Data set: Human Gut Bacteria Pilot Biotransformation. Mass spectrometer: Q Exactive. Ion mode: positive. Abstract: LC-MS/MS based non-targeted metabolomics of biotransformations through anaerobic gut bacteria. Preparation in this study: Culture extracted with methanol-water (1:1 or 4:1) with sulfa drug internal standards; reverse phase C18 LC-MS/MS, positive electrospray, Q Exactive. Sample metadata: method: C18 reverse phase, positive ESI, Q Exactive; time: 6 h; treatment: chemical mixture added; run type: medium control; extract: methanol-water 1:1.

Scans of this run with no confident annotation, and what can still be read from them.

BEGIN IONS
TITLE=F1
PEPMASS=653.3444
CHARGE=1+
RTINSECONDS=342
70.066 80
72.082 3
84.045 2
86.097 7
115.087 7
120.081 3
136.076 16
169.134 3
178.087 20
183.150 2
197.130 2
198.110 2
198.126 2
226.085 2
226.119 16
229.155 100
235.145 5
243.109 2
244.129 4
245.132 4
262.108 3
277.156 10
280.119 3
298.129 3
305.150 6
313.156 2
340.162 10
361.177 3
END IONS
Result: Fragments with one fitting formula: 136.076 C8H10NO+, 115.087 C5H11N2O+, 86.097 C5H12N+. Often a marker: 136.076 (tyrosine immonium); isomers are possible. No formula scored well. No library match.

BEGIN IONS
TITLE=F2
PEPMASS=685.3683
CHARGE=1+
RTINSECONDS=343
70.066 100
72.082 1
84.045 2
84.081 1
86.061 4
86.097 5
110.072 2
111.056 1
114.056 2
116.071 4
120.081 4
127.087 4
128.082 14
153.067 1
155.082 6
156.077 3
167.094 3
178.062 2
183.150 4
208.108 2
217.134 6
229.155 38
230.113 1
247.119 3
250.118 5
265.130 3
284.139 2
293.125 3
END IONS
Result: Ion formula probably C33H49N8O8+. (p = 0.62).
Fragment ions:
70.066 C4H8N+
86.097 C5H12N+
120.081 C8H10N+
127.087 C6H11N2O+
128.082 C5H10N3O+
155.082 C7H11N2O2+
217.134 C13H17N2O+
229.155 C11H21N2O3+

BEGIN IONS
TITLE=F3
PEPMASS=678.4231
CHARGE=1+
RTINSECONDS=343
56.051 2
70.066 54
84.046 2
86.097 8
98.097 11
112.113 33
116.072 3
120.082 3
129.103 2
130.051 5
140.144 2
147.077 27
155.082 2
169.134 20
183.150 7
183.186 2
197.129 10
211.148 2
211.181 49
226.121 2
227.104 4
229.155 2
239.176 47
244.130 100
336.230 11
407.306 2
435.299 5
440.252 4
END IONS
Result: Ion formula probably C33H56N7O8+. (p = 0.65).
Fragment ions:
70.066 C4H8N+
86.097 C5H12N+
98.097 C6H12N+
112.113 C7H14N+
130.051 C5H8NO3+
147.077 C5H11N2O3+
169.134 C9H17N2O+
183.150 C10H19N2O+
197.129 C10H17N2O2+
211.181 C12H23N2O+
239.176 C13H23N2O2+
244.130 C10H18N3O4+
336.230 C18H30N3O3+
435.299 C23H39N4O4+
440.252 C20H34N5O6+

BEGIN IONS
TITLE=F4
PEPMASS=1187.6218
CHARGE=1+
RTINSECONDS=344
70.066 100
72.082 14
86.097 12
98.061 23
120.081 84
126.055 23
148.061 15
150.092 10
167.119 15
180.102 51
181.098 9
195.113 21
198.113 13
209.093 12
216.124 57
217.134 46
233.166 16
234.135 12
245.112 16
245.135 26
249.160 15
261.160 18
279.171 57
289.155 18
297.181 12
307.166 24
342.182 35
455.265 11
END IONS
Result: Fragments with one fitting formula: 167.119 C9H15N2O+, 150.092 C9H12NO+, 148.061 C5H10NO4+, 126.055 C6H8NO2+, 120.081 C8H10N+, 98.061 C5H8NO+. Often a marker: 120.081 (phenylalanine immonium); isomers are possible. No formula scored well. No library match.

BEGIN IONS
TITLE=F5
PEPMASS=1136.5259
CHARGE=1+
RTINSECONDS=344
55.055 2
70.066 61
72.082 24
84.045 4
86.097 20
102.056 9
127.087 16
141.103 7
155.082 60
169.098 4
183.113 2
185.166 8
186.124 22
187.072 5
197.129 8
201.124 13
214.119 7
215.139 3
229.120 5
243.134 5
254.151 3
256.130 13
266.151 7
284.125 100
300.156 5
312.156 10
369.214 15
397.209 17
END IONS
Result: Fragments with one fitting formula: 155.082 C7H11N2O2+, 141.103 C7H13N2O+, 127.087 C6H11N2O+, 102.056 C4H8NO2+, 86.097 C5H12N+. Often a marker: 86.097 (leucine or isoleucine immonium); isomers are possible. No formula scored well. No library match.

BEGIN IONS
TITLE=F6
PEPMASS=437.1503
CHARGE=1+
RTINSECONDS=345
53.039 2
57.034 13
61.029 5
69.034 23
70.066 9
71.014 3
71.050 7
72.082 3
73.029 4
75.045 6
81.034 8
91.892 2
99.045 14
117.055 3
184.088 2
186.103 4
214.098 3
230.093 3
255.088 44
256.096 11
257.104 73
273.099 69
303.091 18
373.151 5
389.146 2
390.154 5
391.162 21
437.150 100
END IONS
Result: Fragments with one fitting formula: 99.045 C5H7O2+, 81.034 C5H5O+, 73.029 C3H5O2+. Ranked ion formulas (unconfirmed): C19H25N4O6S+ (score 0.31, explains 72%). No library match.

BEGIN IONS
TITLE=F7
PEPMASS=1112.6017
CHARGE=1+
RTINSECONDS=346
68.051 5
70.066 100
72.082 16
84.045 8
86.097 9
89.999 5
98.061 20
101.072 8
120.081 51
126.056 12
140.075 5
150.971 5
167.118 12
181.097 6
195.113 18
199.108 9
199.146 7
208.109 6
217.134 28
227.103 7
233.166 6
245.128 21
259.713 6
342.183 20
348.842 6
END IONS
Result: Fragments with one fitting formula: 167.118 C9H15N2O+, 126.056 C6H8NO2+, 120.081 C8H10N+, 98.061 C5H8NO+, 86.097 C5H12N+, 84.045 C4H6NO+. Often a marker: 120.081 (phenylalanine immonium); isomers are possible. No formula scored well. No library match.

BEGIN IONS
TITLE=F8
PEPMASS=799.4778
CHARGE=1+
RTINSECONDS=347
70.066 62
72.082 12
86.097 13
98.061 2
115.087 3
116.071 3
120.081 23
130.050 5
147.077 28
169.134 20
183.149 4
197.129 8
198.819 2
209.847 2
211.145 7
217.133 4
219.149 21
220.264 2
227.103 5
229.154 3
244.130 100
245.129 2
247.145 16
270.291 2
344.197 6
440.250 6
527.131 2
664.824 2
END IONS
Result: Fragments with one fitting formula: 169.134 C9H17N2O+, 147.077 C5H11N2O3+, 120.081 C8H10N+, 86.097 C5H12N+. Often a marker: 120.081 (phenylalanine immonium); isomers are possible. No formula scored well. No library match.

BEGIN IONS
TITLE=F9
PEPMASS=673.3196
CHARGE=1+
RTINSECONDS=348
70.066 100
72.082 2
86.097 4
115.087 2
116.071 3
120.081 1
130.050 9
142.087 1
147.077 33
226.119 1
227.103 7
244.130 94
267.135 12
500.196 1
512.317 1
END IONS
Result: Fragments with one fitting formula: 147.077 C5H11N2O3+, 130.050 C5H8NO3+. No formula scored well. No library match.

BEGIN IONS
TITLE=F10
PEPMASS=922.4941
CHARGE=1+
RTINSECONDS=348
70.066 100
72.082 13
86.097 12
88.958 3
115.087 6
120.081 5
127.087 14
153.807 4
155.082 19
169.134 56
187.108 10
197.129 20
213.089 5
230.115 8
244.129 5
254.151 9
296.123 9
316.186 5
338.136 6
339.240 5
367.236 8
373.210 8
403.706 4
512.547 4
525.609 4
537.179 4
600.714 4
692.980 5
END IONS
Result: Fragments with one fitting formula: 169.134 C9H17N2O+, 155.082 C7H11N2O2+, 127.087 C6H11N2O+, 115.087 C5H11N2O+, 86.097 C5H12N+. No formula scored well. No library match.

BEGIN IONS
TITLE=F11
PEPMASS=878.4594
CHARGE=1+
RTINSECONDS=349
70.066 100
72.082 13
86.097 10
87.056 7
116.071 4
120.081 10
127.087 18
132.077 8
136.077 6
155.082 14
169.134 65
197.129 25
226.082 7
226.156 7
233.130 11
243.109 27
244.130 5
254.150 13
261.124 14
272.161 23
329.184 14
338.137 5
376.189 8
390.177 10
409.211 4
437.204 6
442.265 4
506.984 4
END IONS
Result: Fragments with one fitting formula: 169.134 C9H17N2O+, 155.082 C7H11N2O2+, 136.077 C8H10NO+, 127.087 C6H11N2O+, 120.081 C8H10N+, 87.056 C3H7N2O+, 86.097 C5H12N+. No formula scored well. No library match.

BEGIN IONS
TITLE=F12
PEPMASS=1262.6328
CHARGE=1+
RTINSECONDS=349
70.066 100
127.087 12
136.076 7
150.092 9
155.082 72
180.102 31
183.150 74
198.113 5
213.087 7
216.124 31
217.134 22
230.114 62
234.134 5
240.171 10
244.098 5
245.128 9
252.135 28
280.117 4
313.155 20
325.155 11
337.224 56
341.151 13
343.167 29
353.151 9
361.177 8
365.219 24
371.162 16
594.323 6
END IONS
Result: Fragments with one fitting formula: 155.082 C7H11N2O2+, 150.092 C9H12NO+, 136.076 C8H10NO+, 127.087 C6H11N2O+. No formula scored well. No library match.

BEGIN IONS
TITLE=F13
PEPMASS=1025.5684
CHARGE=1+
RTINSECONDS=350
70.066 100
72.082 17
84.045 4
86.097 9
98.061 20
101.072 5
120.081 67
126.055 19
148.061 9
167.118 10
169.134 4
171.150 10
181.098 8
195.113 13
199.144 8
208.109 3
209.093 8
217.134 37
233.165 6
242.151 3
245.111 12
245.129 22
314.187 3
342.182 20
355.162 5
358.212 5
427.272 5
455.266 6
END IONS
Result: Ion formula probably C50H77N10O13+. (p = 0.75).
Fragment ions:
70.066 C4H8N+
72.082 C4H10N+
84.045 C4H6NO+
86.097 C5H12N+
98.061 C5H8NO+
101.072 C4H9N2O+
120.081 C8H10N+
126.055 C6H8NO2+
148.061 C5H10NO4+
167.118 C9H15N2O+
171.150 C9H19N2O+
181.098 C9H13N2O2+
195.113 C10H15N2O2+
199.144 C10H19N2O2+
209.093 C10H13N2O3+
217.134 C13H17N2O+
233.165 C14H21N2O+
245.129 C14H17N2O2+
342.182 C19H24N3O3+
427.272 C24H35N4O3+

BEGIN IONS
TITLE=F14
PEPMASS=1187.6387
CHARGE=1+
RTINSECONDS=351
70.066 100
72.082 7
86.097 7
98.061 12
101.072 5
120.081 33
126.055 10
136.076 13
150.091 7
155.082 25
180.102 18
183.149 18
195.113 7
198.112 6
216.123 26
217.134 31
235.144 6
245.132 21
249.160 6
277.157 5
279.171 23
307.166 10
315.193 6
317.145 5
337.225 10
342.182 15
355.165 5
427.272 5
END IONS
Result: Fragments with one fitting formula: 155.082 C7H11N2O2+, 150.091 C9H12NO+, 136.076 C8H10NO+, 126.055 C6H8NO2+, 120.081 C8H10N+, 101.072 C4H9N2O+, 98.061 C5H8NO+, 86.097 C5H12N+. Often a marker: 120.081 (phenylalanine immonium); isomers are possible. No formula scored well. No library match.

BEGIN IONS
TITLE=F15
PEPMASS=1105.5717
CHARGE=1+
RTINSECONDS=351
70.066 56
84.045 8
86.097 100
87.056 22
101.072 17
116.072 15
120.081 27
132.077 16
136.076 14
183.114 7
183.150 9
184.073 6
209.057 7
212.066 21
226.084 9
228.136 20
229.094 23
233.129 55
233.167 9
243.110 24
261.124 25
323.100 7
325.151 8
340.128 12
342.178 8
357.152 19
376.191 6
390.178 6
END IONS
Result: Fragments with one fitting formula: 136.076 C8H10NO+, 120.081 C8H10N+, 101.072 C4H9N2O+, 87.056 C3H7N2O+, 86.097 C5H12N+. Often a marker: 120.081 (phenylalanine immonium); isomers are possible. No formula scored well. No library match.
